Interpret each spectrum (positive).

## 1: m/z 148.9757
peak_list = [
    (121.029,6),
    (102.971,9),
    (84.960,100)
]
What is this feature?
Likely calcium adduct ion: CaC2H5O5+. RT = 2.0 min

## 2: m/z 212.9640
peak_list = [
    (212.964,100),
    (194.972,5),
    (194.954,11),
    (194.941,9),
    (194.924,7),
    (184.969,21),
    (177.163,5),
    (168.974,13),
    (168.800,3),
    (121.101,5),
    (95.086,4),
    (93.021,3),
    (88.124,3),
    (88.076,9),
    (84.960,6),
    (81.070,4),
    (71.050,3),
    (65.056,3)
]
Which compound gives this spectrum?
Reads as inorganic or metal-containing ion. RT = 2.1 min

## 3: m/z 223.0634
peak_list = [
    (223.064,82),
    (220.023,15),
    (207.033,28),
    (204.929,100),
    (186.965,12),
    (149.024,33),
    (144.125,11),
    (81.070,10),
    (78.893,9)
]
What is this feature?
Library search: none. No confident formula. Small ions: 81.070 C6H9+. RT = 2.3 min

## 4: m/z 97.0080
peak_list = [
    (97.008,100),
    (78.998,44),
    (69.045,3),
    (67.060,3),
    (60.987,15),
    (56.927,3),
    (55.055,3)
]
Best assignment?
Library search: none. No confident formula. Neutral losses: H2O to 78.998, 2 H2O to 60.987. RT = 2.3 min

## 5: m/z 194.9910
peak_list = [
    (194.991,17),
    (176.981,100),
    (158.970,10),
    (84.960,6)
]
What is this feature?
Reads as inorganic or metal-containing ion. RT = 2.3 min

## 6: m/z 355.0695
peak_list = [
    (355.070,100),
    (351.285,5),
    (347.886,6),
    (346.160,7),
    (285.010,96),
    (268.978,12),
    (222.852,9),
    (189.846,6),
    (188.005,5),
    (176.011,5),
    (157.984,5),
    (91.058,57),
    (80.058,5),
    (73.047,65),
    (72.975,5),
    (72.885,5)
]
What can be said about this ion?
Reads as siloxane background ion. RT = 2.4 min

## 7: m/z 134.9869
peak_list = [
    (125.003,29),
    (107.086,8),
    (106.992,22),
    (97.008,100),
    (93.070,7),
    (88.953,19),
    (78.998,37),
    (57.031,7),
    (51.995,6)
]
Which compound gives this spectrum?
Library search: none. No confident formula. Neutral losses: CO to 106.992. RT = 2.4 min

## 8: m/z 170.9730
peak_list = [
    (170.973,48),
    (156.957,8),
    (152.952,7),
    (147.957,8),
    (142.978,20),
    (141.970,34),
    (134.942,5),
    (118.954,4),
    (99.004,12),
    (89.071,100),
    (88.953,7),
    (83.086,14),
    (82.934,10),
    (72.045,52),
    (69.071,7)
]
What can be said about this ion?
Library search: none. No confident formula. Neutral losses: CO to 142.978. RT = 2.4 min

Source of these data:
Instrument: Q Exactive
Run type: blank
Method: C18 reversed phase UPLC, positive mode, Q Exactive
Title: Massive Cotton pos gutcontent faeces
